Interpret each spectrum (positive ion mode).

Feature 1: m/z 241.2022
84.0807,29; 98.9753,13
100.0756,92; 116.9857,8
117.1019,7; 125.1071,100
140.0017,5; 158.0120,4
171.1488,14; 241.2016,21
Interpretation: Ion C12H25N4O+, likely [M+H]+ of C12H24N4O; structure open. Confidence 0.81. Eluted at 396 s.
Peak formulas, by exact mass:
- 241.2016 C12H25N4O+ precursor
- 171.1488 C9H19N2O+ loss of C3H6N2
- 125.1071 C7H13N2+
- 117.1019 C5H13N2O+
- 100.0756 C5H10NO+
- 84.0807 C5H10N+
Candidates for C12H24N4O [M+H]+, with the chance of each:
- CC(=O)NCCCNCCCCNCCC#N (in silico), p=0.20
- not listed, p=0.80

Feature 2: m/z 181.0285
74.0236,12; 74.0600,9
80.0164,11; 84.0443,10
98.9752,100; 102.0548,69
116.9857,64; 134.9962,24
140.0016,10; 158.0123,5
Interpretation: Probably not a sample metabolite as such: calcium adduct ion, CaC6H9N2O2+. A better scan would help confirm this. Confidence 0.88. Eluted at 396 s.

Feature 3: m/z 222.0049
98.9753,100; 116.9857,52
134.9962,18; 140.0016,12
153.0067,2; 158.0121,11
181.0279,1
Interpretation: Probably not a sample metabolite as such: calcium adduct ion, CaC6H9NO4Na+. Confidence 0.94. Eluted at 397 s.

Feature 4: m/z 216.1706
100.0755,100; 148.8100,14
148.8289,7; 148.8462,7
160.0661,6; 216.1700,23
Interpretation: Fragments with one fitting formula: 100.0755 C5H10NO+. Ranked ion formulas (unconfirmed): C10H22N3O2+ (score 0.12, explains 46%). Eluted at 398 s.

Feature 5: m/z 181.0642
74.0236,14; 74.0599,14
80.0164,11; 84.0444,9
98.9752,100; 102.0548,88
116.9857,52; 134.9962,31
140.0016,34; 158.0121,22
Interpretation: The ion is C5H13N2O3S+. Some main peaks are unassigned, so the spectrum may be mixed. Eluted at 398 s.

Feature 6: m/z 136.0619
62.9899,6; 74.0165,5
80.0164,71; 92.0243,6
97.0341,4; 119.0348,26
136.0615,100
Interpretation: The ion is C5H6N5+. Eluted at 399 s.

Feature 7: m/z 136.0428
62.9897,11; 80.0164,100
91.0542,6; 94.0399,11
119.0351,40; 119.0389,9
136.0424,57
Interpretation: Ion C4H10NO2S+, likely [M+H]+ of C4H9NO2S; structure open. Confidence 0.86. Eluted at 400 s.
Peak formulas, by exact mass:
- 136.0424 C4H10NO2S+ precursor
- 80.0164 CH6NOS+ loss of C3H4O
- 62.9897 CH3OS+ loss of C3H7NO
Candidates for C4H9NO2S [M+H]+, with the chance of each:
- N-methylsulfinylpropanamide, CCC(=O)NS(C)=O, p=0.11
- not listed, p=0.89

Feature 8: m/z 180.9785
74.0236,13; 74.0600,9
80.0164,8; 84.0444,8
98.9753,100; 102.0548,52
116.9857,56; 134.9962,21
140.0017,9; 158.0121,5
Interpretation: Probably not a sample metabolite as such: calcium adduct ion, CaC4H6O4Na+. Confidence 0.55. Eluted at 401 s.

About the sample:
Acquired on: Thermo Fusion
Sample metadata: method: positive ion mode; run type: standard; material: metabolite standards
Study: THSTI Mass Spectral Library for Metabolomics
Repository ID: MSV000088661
